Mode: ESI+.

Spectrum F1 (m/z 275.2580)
103.075[16] [C5H11O2+]|119.088[8]|121.098[11]|159.119[9]|193.190[13]|194.207[10]|215.188[7]|256.279[4]|257.245[100] [C16H33O2+ loss of H2O]|258.250[16]|258.880[4]|259.206[5]|275.254[31] [C16H35O3+ precursor]
ID: Ion formula probably C16H35O3+. This scan alone may not settle the call. (p = 0.71). Retention 7.6 min.

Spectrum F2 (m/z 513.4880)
95.085[5] [C7H11+]|109.102[3]|123.114[3]|165.164[3]|191.179[4]|239.236[100] [C16H31O+]|240.240[21]|257.246[78] [C16H33O2+]|258.250[14]|275.258[12] [C16H35O3+]|298.271[4]|453.334[11]|454.334[3]|511.301[9]
ID: Ion formula C32H65O4+; adduct and structure open. This scan alone may not settle the call. (p = 0.98). Retention 7.6 min.

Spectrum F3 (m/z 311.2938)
85.026[4]|94.076[5]|95.081[10]|97.099[8]|109.101[9] [C8H13+]|111.077[8]|111.116[8] [C8H15+]|121.101[7] [C9H13+]|125.090[4]|127.111[5] [C8H15O+]|135.118[10] [C10H15+]|137.131[7]|149.136[7]|153.132[6]|157.119[4]|161.126[4]|163.142[7]|165.158[4]|167.141[4] [C11H19O+]|219.096[4]|227.213[5]|241.249[4]|246.233[4]|247.212[4]|247.244[50] [C18H31+ loss of C2H8O2]|248.245[9]|249.224[6]|255.233[4] [C16H31O2+ loss of C4H8]|261.258[5] [C19H33+ loss of CH6O2]|263.233[5]|265.254[56] [C18H33O+ loss of C2H6O]|266.259[11]|270.281[23]|275.200[5]|279.284[7]|311.295[100] [C20H39O2+ precursor]
ID: C20H39O2+; most likely C20H38O2 as [M+H]+. No structure assigned. Class: Fatty Acyls. (p = 0.80). Retention 7.7 min.

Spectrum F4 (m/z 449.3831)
89.061[20]|90.060[4]|133.087[27]|135.103[3]|151.098[5]|177.112[12]|195.124[4] [C8H19O5+]|221.132[6]|239.150[85] [C10H23O6+]|240.151[7]|255.262[4]|299.293[5] [C19H39O2+]|300.295[4]|343.323[4]|361.347[3]|405.365[4]|447.314[5]|449.385[100] [C25H53O6+ precursor]
ID: Tentatively CCCCCCCCCCCCCCCOCCOCCOCCOCCOCCO or a related isomer (C25H52O6, [M+H]+). (p = 0.55). Retention 7.7 min.
Structure candidates for C25H52O6 [M+H]+, most likely first: CCCCCCCCCCCCCCCOCCOCCOCCOCCOCCO (55%) | none of these (45%)

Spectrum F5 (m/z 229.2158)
95.085[8] [C7H11+]|109.100[6] [C8H13+]|123.117[5] [C9H15+]|183.171[7]|185.152[7] [C11H21O2+ loss of C3H8]|201.185[62] [C12H25O2+ loss of C2H4]|202.195[6]|219.194[23]|229.217[100] [C14H29O2+ precursor]
ID: Tentatively Ethyl dodecanoate, CCCCCCCCCCCC(=O)OCC or a related isomer (C14H28O2, [M+H]+). Class: Fatty Acyls. This scan alone may not settle the call. (p = 0.61). Retention 7.7 min.
Structure candidates for C14H28O2 [M+H]+, most likely first: Ethyl dodecanoate, CCCCCCCCCCCC(=O)OCC (61%) | none of these (39%)

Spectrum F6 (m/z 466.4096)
89.057[4]|97.102[4]|101.057[3]|109.096[3]|110.066[3]|118.091[4]|133.084[7]|134.090[4]|173.140[3]|177.114[9]|193.123[4]|195.126[3]|199.101[3]|239.150[15]|299.296[4]|301.262[3]|315.191[3]|372.082[3]|405.357[12] [C23H49O5+ loss of C2H7NO]|449.382[100] [C25H53O6+ loss of NH3]|450.385[25]|451.383[4]|463.335[4]|466.416[16]
ID: Tentatively CCCCCCCCCCCCCCCOCCOCCOCCOCCOCCO or a related isomer (C25H52O6, [M+NH4]+). Class: Organooxygen compounds. (p = 0.55). Retention 7.7 min.
Structure candidates for C25H52O6 [M+NH4]+, most likely first: CCCCCCCCCCCCCCCOCCOCCOCCOCCOCCO (55%) | none of these (45%)

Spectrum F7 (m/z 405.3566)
89.060[12]|107.069[2]|126.141[3]|127.148[3]|133.086[18]|151.094[4]|177.114[13]|178.114[5]|195.122[79] [C8H19O5+]|196.126[7]|255.267[3]|299.295[7] [C19H39O2+]|361.331[4] [C21H45O4+ loss of C2H4O]|405.358[100] [C23H49O5+ precursor]
ID: Tentatively 2-[2-[2-(2-pentadecoxyethoxy)ethoxy]ethoxy]ethanol, CCCCCCCCCCCCCCCOCCOCCOCCOCCO or a related isomer (C23H48O5, [M+H]+). Class: Organooxygen compounds. (p = 0.64). Retention 7.7 min.
Structure candidates for C23H48O5 [M+H]+, most likely first: 2-[2-[2-(2-pentadecoxyethoxy)ethoxy]ethoxy]ethanol, CCCCCCCCCCCCCCCOCCOCCOCCOCCO (64%) | none of these (36%)

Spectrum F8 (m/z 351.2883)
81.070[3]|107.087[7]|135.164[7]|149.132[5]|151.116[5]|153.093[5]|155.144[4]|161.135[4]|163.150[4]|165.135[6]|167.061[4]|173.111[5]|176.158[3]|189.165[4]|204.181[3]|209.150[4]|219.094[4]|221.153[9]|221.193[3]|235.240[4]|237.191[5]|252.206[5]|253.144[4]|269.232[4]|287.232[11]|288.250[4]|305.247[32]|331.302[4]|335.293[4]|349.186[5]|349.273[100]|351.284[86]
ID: Mass differences fit C2H6O to 305.247. Candidate ion formulas, none certain: C22H39O3+ (52% of fragment height). Under C22H39O3+: peaks explained: 305.247 C20H33O2+, 235.240 C17H31+, 221.153 C14H21O2+, 149.132 C11H17+, 107.087 C8H11+. Retention 7.8 min.

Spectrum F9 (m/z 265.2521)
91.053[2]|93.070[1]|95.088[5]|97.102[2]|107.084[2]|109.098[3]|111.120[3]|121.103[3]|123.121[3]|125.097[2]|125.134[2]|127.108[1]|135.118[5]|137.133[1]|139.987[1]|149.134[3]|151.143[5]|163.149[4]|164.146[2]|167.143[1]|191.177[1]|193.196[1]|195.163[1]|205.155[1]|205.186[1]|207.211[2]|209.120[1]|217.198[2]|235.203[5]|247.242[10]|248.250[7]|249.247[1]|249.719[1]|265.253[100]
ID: Ion formula C18H33O+; adduct and structure open. Retention 7.8 min.

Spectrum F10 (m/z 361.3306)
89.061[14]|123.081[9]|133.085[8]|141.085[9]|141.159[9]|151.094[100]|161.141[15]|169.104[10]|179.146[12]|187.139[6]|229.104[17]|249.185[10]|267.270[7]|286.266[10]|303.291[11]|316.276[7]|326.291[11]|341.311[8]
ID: Ion formula probably C21H45O4+. Retention 7.8 min.

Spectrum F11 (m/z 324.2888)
85.101[4] [C6H13+]|95.085[20] [C7H11+]|96.088[8]|97.100[12] [C7H13+]|111.079[5] [C7H11O+]|113.097[4] [C7H13O+]|115.073[7]|121.108[5]|123.117[8] [C9H15+]|125.095[22] [C8H13O+]|125.130[5]|129.088[9]|135.115[7]|143.109[5]|153.166[6]|163.147[13] [C12H19+]|167.143[12] [C11H19O+]|171.143[17]|177.162[23] [C13H21+]|181.159[18] [C12H21O+]|185.153[15] [C11H21O2+]|186.156[6]|195.176[9]|199.169[20] [C12H23O2+]|213.190[11]|227.205[10]|237.225[4]|247.239[34]|248.245[11]|265.252[100] [C18H33O+ loss of C2H5NO]|266.258[16]|279.232[8] [C18H31O2+ loss of C2H7N]|283.263[85] [C18H35O2+ loss of C2H3N]|284.264[21]|284.294[11]|285.288[5]
ID: Ion formula probably C20H38NO2+. (p = 0.64). Retention 7.8 min.

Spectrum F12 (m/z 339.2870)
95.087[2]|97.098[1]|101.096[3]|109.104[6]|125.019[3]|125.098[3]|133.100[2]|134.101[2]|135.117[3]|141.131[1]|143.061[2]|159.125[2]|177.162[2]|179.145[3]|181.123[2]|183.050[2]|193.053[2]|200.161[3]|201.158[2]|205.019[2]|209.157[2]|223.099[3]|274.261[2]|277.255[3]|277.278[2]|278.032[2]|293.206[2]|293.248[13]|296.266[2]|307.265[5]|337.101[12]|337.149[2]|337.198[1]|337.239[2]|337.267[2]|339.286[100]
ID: Ion formula probably C21H39O3+. This scan alone may not settle the call. Retention 7.8 min.

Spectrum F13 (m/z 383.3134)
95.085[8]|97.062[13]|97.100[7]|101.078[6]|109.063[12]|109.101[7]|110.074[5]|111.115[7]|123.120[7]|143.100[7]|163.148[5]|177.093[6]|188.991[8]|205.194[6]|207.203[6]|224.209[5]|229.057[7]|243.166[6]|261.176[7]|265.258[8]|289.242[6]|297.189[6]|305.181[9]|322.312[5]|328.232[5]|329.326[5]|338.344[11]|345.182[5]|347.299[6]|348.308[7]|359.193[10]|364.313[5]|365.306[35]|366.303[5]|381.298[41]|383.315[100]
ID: Ion formula probably C23H43O4+. This scan alone may not settle the call. Retention 7.8 min.

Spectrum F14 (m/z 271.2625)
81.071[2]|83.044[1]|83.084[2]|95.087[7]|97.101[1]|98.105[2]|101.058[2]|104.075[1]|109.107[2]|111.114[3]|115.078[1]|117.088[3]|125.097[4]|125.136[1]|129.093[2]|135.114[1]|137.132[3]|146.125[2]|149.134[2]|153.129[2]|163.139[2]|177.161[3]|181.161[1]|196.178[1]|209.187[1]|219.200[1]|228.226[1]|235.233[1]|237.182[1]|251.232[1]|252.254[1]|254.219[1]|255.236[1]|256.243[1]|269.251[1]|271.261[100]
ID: Ion formula C17H35O2+; adduct and structure open. Retention 7.8 min.

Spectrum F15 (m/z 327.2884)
95.083[17]|97.100[4] [C7H13+]|101.058[4]|107.078[5]|109.101[14] [C8H13+]|122.105[5]|123.081[7] [C8H11O+]|137.131[5] [C10H17+]|141.128[8] [C9H17O+]|147.121[4]|155.146[11]|173.134[4]|175.148[4] [C13H19+]|185.129[5]|195.178[6]|209.121[4]|217.126[4]|221.145[4]|235.241[8] [C17H31+ loss of C3H8O3]|245.233[14]|247.239[18]|248.257[5]|249.155[4]|253.170[5]|263.235[9] [C18H31O+ loss of C2H8O2]|264.218[5]|264.246[6]|265.253[26] [C18H33O+ loss of C2H6O2]|299.257[100] [C18H35O3+ loss of C2H4]|300.259[16]|307.130[5]|308.258[4]|309.203[4]|311.288[4]|312.312[4]|327.292[24] [C20H39O3+ precursor]
ID: Ion formula probably C20H39O3+. (p = 0.84). Retention 7.8 min.

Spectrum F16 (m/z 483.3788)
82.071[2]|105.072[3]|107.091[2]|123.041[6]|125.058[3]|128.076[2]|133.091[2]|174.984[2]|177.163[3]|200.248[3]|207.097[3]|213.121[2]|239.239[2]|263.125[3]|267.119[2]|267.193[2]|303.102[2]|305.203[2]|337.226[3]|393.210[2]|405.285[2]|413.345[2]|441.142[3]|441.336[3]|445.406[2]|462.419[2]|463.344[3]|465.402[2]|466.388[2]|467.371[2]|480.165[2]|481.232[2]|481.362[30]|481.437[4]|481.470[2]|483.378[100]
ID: Ion formula probably C30H52NaO3+. This scan alone may not settle the call. Retention 7.8 min.

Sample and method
Source: Homo sapiens
MS platform: maXis
Preparation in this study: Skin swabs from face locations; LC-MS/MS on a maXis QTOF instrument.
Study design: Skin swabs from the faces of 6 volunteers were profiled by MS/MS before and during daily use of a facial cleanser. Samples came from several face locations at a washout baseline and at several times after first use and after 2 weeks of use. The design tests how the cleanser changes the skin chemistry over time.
Treatment: Colgate facial cleanser
Material: facial skin swab
Time: day 1, 24 hours after first use
Data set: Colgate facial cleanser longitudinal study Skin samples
